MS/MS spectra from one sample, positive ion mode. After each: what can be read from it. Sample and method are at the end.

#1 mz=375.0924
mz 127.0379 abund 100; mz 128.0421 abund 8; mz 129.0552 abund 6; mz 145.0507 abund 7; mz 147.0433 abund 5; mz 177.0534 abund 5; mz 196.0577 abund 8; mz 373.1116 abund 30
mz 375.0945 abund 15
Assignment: Likely formula C15H18O11 ([M+H]+, ion C15H19O11+). Confidence 0.77. Retention 1.5 min.
Assigned peaks: 127.0379: C6H7O3+; 129.0552: C6H9O3+; 147.0433: C9H7O2+; 177.0534: C10H9O3+; 375.0945: precursor
Ranked candidates for C15H18O11 [M+H]+: Cc1occc(=O)c1OC1OC(COC(=O)CC(=O)O)C(O)C(O)C1O (in silico) 0.15; other 0.85

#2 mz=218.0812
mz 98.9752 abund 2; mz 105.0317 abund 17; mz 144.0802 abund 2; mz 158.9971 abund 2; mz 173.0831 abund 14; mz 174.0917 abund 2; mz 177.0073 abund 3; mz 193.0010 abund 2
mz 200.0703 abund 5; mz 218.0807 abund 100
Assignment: Composition C12H12NO3+; not identified further. Retention 1.5 min.

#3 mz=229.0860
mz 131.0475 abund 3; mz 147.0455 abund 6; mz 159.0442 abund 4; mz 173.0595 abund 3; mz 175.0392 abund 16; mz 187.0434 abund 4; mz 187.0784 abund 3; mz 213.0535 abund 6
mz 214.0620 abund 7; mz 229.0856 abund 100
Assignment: Likely formula C14H12O3 ([M+H]+, ion C14H13O3+). Class: Coumarins and derivatives. A better scan would help confirm this. Confidence 0.80. Retention 1.5 min.
Assigned peaks: 131.0475: C9H7O+; 159.0442: C10H7O2+; 173.0595: C11H9O2+; 175.0392: C10H7O3+; 213.0535: C13H9O3+; 229.0856: precursor
Ranked candidates for C14H12O3 [M+H]+: Seselin, CC1(C)C=Cc2c(ccc3ccc(=O)oc23)O1 0.08; angenomalin, C=C(C)C1Cc2c(ccc3ccc(=O)oc23)O1 0.07; other 0.85

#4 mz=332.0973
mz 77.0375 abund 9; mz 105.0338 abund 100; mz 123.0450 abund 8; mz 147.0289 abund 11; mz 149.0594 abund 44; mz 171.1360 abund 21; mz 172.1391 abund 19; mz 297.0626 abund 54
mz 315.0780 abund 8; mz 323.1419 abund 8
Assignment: Likely formula C13H14O9 ([M+NH4]+, ion C13H18NO9+). A better scan would help confirm this. Confidence 0.93. Retention 1.5 min.
Assigned peaks: 77.0375: C6H5+; 105.0338: C7H5O+; 123.0450: C7H7O2+; 147.0289: C5H7O5+; 149.0594: C9H9O2+
Ranked candidates for C13H14O9 [M+NH4]+: 2-benzoyloxy-3,4,5-trihydroxyhexanedioic acid, O=C(OC(C(=O)O)C(O)C(O)C(O)C(=O)O)c1ccccc1 0.45; O=C(OC(C(O)C(=O)O)C(O)C(O)C(=O)O)c1ccccc1 (in silico) 0.04; other 0.51

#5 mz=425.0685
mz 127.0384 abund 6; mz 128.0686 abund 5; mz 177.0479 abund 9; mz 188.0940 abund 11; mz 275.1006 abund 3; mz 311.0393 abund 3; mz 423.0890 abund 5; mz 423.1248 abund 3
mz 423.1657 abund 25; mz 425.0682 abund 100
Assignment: Composition C16H18NaO12+; not identified further. Another ion of the same compound would help confirm this. Retention 1.6 min.

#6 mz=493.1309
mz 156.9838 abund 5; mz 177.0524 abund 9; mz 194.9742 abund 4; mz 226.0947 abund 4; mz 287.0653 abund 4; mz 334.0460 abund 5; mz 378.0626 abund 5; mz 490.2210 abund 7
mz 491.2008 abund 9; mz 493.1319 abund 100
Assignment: Likely formula C21H26O12 ([M+Na]+, ion C21H26NaO12+). Class: Coumarins and derivatives. A better scan would help confirm this. Confidence 0.90. Retention 1.6 min.
Assigned peaks: 177.0524: C8H10NaO3+; 194.9742: C2H4NaO9+; 493.1319: precursor
Ranked candidates for C21H26O12 [M+Na]+: CC1OC(OCC2OC(Oc3ccc4ccc(=O)oc4c3)C(O)C(O)C2O)C(O)C(O)C1O 0.29; CC1OC(OC2C(Oc3ccc4ccc(=O)oc4c3)OC(CO)C(O)C2O)C(O)C(O)C1O 0.07; other 0.64

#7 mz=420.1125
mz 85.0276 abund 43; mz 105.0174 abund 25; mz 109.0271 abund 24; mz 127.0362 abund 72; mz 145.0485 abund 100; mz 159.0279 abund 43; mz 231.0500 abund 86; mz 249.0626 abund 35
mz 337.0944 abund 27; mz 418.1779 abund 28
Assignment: Ion formula probably C16H22NO12+. Confidence 0.58. Retention 1.6 min.
Assigned peaks: 85.0276: C4H5O2+; 105.0174: C3H5O4+; 109.0271: C6H5O2+; 145.0485: C6H9O4+; 159.0279: C6H7O5+; 231.0500: C9H11O7+

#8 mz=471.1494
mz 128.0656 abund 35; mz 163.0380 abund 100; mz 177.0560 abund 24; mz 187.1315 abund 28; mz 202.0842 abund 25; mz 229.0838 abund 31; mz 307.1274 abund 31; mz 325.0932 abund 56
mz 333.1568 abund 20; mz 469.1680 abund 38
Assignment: Ion formula probably C21H27O12+. Retention 1.6 min.

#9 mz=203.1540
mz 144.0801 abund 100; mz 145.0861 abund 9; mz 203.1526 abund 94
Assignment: Likely formula C13H18N2 ([M+H]+, ion C13H19N2+). Class: Indoles and derivatives. A better scan would help confirm this. Confidence 0.84. Retention 1.6 min.
Assigned peaks: 144.0801: C10H10N+; 203.1526: precursor

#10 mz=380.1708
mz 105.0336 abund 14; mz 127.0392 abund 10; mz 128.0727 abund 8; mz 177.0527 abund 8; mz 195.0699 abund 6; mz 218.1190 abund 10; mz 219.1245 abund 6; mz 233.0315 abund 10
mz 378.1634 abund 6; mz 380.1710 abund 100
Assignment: Ion formula probably C19H26NO7+. A better scan would help confirm this. Retention 1.6 min.

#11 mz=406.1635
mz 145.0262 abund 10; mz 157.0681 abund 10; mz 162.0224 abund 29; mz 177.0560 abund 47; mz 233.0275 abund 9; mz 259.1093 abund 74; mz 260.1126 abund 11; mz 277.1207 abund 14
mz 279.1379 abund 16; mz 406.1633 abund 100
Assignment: Ion formula probably C24H24NO5+. A better scan would help confirm this. Confidence 0.74. Retention 1.6 min.
Assigned peaks: 259.1093: C19H15O+; 277.1207: C19H17O2+; 279.1379: C19H19O2+; 406.1633: precursor

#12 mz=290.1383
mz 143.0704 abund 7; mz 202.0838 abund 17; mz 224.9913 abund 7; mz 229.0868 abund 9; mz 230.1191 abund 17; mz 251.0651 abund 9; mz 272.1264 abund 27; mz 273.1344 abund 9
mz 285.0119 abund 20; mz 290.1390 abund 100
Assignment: Ion formula probably C16H20NO4+. Retention 1.6 min.

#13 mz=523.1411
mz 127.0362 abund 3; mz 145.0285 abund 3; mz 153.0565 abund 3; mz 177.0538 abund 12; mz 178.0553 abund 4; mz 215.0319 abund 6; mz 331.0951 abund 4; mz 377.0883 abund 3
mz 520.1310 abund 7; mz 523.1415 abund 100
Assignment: Tentatively COc1cc2ccc(=O)oc2cc1OC1OC(COC2OC(C)C(O)C(O)C2O)C(O)C(O)C1O or a related isomer (C22H28O13, [M+Na]+). A better scan would help confirm this. Confidence 0.53. Retention 1.7 min.
Assigned peaks: 127.0362: C4H8NaO3+; 145.0285: C9H5O2+; 177.0538: C10H9O3+; 377.0883: C18H17O9+; 523.1415: precursor
Ranked candidates for C22H28O13 [M+Na]+: COc1cc2ccc(=O)oc2cc1OC1OC(COC2OC(C)C(O)C(O)C2O)C(O)C(O)C1O 0.14; Cc1cc(=O)c2c(O)cc(OC3OC(C)C(OC4OC(CO)C(O)C(O)C4O)C(O)C3O)cc2o1 0.04; COc1cc2ccc(=O)oc2cc1OC1OC(CO)C(O)C(O)C1OC1OC(C)C(O)C(O)C1O 0.04; other 0.78

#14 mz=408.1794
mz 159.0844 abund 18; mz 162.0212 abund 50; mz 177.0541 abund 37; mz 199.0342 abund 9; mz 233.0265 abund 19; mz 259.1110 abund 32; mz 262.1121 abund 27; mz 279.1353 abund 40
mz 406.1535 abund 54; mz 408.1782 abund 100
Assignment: Composition C16H30N3O7S+; not identified further. Class: Carboxylic acids and derivatives. Confidence 0.99. Retention 1.7 min.
Assigned peaks: 159.0844: C8H15OS+; 162.0212: C5H8NO3S+; 177.0541: C10H9O3+; 199.0342: C7H7N2O5+; 259.1110: C11H19N2O3S+; 279.1353: C11H23N2O4S+; 408.1782: precursor

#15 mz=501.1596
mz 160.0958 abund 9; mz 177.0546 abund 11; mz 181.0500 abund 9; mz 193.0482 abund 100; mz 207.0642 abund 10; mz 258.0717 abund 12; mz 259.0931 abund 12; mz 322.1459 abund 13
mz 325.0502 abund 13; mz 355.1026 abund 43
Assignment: Likely formula C22H28O13 ([M+H]+, ion C22H29O13+). Confidence 0.79. Retention 1.7 min.
Assigned peaks: 177.0546: C10H9O3+; 181.0500: C9H9O4+; 193.0482: C10H9O4+; 207.0642: C11H11O4+; 355.1026: C16H19O9+

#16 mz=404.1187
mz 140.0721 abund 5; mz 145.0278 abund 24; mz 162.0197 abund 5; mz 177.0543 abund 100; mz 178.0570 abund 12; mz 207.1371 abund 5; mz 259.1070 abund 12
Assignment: Likely O-Feruloylgalactaric acid, COc1cc(C=CC(=O)OC(C(=O)O)C(O)C(O)C(O)C(=O)O)ccc1O (C16H18O11, [M+NH4]+). Confidence 0.77. Retention 1.7 min.
Assigned peaks: 145.0278: C9H5O2+; 177.0543: C10H9O3+ feruloyl acylium; 207.1371: C13H19O2+
Ranked candidates for C16H18O11 [M+NH4]+: O-Feruloylgalactaric acid, COc1cc(C=CC(=O)OC(C(=O)O)C(O)C(O)C(O)C(=O)O)ccc1O 0.77; other 0.23

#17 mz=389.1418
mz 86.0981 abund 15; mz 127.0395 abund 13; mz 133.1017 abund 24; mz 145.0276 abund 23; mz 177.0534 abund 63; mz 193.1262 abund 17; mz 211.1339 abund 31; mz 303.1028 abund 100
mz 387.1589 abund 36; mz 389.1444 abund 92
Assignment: Small ions: 133.1017 C10H13+. Retention 1.7 min.

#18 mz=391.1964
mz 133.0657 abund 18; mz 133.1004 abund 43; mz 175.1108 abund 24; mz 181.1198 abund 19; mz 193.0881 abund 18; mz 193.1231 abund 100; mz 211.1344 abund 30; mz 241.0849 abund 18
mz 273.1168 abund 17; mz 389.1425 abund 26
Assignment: Ion formula probably C18H31O9+. Confidence 0.62. Retention 1.7 min.
Assigned peaks: 133.0657: C9H9O+; 133.1004: C10H13+; 175.1108: C12H15O+; 193.1231: C12H17O2+; 273.1168: C9H21O9+

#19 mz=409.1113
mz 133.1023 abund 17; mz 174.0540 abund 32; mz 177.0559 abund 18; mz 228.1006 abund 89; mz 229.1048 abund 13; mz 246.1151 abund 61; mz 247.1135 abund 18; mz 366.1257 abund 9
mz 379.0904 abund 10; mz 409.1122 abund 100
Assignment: Ion formula probably C17H22NaO10+. Another ion of the same compound would help confirm this. Retention 1.7 min.

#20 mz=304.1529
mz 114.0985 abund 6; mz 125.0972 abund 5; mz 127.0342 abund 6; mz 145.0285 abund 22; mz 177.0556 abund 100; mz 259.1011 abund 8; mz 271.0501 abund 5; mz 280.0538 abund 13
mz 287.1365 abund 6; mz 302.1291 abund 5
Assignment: Composition C17H22NO4+; not identified further. A better scan would help confirm this. Confidence 0.97. Retention 1.8 min.
Assigned peaks: 125.0972: C8H13O+; 145.0285: C9H5O2+; 177.0556: C10H9O3+

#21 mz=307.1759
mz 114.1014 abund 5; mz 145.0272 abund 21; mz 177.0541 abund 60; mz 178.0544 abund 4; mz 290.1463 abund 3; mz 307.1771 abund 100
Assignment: Likely Feruloyl agmatine, COc1cc(C=CC(=O)NCCCCNC(=N)N)ccc1O (C15H22N4O3, [M+H]+). Class: Cinnamic acids and derivatives. Confidence 0.83. Retention 1.8 min.
Assigned peaks: 114.1014: C5H12N3+ (piece *CCCCNC(=N)N); 145.0272: C9H5O2+; 177.0541: C10H9O3+ feruloyl acylium; 307.1771: precursor
Ranked candidates for C15H22N4O3 [M+H]+: Feruloyl agmatine, COc1cc(C=CC(=O)NCCCCNC(=N)N)ccc1O 0.83; other 0.17

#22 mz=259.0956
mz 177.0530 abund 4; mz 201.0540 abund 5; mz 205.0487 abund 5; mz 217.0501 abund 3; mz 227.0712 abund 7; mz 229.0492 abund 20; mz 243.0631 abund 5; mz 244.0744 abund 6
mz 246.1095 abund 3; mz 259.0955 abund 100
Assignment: Likely formula C15H14O4 ([M+H]+, ion C15H15O4+). Confidence 0.84. Retention 1.8 min.
Assigned peaks: 177.0530: C10H9O3+; 201.0540: C12H9O3+; 205.0487: C11H9O4+; 217.0501: C12H9O4+; 227.0712: C14H11O3+; 229.0492: C13H9O4+; 243.0631: C14H11O4+; 259.0955: precursor

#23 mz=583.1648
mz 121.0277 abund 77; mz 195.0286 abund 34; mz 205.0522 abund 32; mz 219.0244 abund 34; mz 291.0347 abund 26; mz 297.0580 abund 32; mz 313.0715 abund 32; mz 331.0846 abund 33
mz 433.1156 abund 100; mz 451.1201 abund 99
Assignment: Ion formula probably C26H31O15+. Confidence 0.84. Retention 1.8 min.
Assigned peaks: 121.0277: C7H5O2+; 195.0286: C9H7O5+; 291.0347: C10H11O10+; 297.0580: C13H13O8+; 313.0715: C17H13O6+; 331.0846: C10H19O12+; 451.1201: C21H23O11+

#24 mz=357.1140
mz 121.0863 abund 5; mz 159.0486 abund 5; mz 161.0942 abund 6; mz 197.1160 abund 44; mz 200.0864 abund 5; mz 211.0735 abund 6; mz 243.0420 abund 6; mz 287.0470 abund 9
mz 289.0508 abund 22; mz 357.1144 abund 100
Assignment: Likely formula C14H22O9 ([M+Na]+, ion C14H22NaO9+). A better scan would help confirm this. Confidence 0.79. Retention 1.8 min.
Assigned peaks: 121.0863: C5H13O3+; 289.0508: C9H14NaO9+; 357.1144: precursor

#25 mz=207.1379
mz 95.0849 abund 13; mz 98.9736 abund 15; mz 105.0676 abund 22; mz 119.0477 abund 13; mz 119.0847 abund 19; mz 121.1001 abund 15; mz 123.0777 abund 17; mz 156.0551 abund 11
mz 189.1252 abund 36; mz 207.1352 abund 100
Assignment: Composition C13H19O2+; not identified further. Retention 1.8 min.

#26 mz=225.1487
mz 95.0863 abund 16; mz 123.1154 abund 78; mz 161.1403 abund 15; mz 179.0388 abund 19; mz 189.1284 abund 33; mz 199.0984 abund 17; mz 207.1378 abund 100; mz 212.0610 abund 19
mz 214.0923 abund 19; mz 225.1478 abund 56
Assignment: Composition C13H21O3+; not identified further. Much of the strong signal is not assigned to this ion. Retention 1.8 min.

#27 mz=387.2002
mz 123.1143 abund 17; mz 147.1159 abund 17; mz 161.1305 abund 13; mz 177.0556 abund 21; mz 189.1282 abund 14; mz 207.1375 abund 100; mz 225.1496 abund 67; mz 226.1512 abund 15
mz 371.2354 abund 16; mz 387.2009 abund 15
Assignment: Ion formula probably C19H31O8+. Confidence 0.62. Retention 1.8 min.
Assigned peaks: 147.1159: C11H15+; 161.1305: C12H17+; 177.0556: C10H9O3+; 189.1282: C13H17O+; 207.1375: C13H19O2+; 225.1496: C13H21O3+; 387.2009: precursor
Ranked candidates: CC(=O)C=CC12OC1(C)CC(OC1OC(CO)C(O)C(O)C1O)CC2(C)C as [M+H]+ 0.11; Pisumionoside, CC(=O)C=CC1(O)C(C)(C)CC(OC2OC(CO)C(O)C(O)C2O)CC1(C)O as [M+H-H2O]+ 0.07; CC(=O)C=C(O)C1=C(C)CC(OC2OC(CO)C(O)C(O)C2O)CC1(C)C as [M+H]+ 0.05; CC(=O)C=CC12OC(CC1(C)C)CC2(C)OC1OC(CO)C(O)C(O)C1O as [M+H]+ 0.03; other 0.74

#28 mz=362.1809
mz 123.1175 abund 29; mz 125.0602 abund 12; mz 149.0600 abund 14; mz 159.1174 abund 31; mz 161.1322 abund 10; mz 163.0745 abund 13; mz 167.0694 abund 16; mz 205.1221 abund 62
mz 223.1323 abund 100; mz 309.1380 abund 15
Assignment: Likely formula C16H24O8 ([M+NH4]+, ion C16H28NO8+). Confidence 0.85. Retention 1.8 min.
Assigned peaks: 123.1175: C9H15+; 125.0602: C7H9O2+; 149.0600: C9H9O2+; 159.1174: C12H15+; 161.1322: C12H17+; 163.0745: C10H11O2+; 167.0694: C9H11O3+; 205.1221: C13H17O2+; 223.1323: C13H19O3+

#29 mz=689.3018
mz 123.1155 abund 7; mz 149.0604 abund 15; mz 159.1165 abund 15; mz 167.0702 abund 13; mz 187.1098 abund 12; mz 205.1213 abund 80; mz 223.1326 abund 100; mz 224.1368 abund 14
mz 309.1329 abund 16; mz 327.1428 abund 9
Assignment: Ion formula probably C32H49O16+. Confidence 0.62. Retention 1.9 min.
Assigned peaks: 123.1155: C9H15+; 149.0604: C9H9O2+; 159.1165: C12H15+; 167.0702: C9H11O3+; 187.1098: C13H15O+; 205.1213: C13H17O2+; 223.1326: C13H19O3+; 309.1329: C16H21O6+; 327.1428: C16H23O7+

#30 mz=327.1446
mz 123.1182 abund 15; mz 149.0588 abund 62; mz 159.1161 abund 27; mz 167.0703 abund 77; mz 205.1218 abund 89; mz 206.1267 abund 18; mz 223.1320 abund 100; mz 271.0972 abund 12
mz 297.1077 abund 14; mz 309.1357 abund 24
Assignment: Ion formula probably C16H23O7+. Confidence 0.74. Retention 1.9 min.
Assigned peaks: 149.0588: C9H9O2+; 159.1161: C12H15+; 167.0703: C9H11O3+; 205.1218: C13H17O2+; 223.1320: C13H19O3+

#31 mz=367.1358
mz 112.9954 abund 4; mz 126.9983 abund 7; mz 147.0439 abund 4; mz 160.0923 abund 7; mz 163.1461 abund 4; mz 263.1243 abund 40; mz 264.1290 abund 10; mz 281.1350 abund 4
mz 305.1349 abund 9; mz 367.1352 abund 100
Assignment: Ion formula probably C16H24NaO8+. A better scan would help confirm this. Confidence 0.81. Retention 1.9 min.
Assigned peaks: 147.0439: C9H7O2+; 263.1243: C13H20NaO4+; 281.1350: C13H22NaO5+; 305.1349: C15H22NaO5+; 367.1352: precursor

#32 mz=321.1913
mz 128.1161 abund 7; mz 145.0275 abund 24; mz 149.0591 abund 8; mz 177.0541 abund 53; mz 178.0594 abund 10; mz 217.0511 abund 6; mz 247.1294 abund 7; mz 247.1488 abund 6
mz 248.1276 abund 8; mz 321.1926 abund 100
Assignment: Likely formula C16H24N4O3 ([M+H]+, ion C16H25N4O3+). Confidence 0.75. Retention 1.9 min.
Assigned peaks: 145.0275: C9H5O2+; 149.0591: C9H9O2+; 177.0541: C10H9O3+; 248.1276: C14H18NO3+; 321.1926: precursor
Ranked candidates for C16H24N4O3 [M+H]+: COc1cc(C=CC(=O)NCCCCCNC(=N)N)ccc1O (in silico) 0.11; CNCCCCN=C(N)NC(=O)C=Cc1ccc(O)c(OC)c1 0.06; COc1cc(C=CC(=O)NCCCCN(C)C(=N)N)ccc1O (in silico) 0.04; other 0.79

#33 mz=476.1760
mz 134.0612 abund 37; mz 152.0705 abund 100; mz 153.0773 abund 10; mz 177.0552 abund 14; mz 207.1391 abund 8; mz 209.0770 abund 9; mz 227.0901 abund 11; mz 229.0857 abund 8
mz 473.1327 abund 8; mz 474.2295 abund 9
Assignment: Ion formula probably C20H30NO12+. Confidence 0.60. Retention 1.9 min.
Assigned peaks: 152.0705: C8H10NO2+; 177.0552: C10H9O3+; 207.1391: C13H19O2+; 227.0901: C11H15O5+; 229.0857: C14H13O3+
Ranked candidates for C20H29NO12 [M+H]+: NC(=O)C(OC1OC(COC2OC(CO)C(O)C(O)C2O)C(O)C(O)C1O)c1ccccc1 0.18; other 0.82

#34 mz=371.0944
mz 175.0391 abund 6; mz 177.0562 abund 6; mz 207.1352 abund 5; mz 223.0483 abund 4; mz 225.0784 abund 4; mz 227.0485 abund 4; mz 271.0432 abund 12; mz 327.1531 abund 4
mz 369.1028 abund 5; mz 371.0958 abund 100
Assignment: Ion formula probably C14H20NaO10+. A better scan would help confirm this. Retention 2.0 min.

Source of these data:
Species: Citrus sinensis
Acquired on: maXis 4G
Preparation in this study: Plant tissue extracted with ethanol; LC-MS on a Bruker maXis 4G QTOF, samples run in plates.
This injection: material: Leaf; health: Sick; strain: Valencia; hlb disease rating: 5; genotype: rootstock: Swingle
Study: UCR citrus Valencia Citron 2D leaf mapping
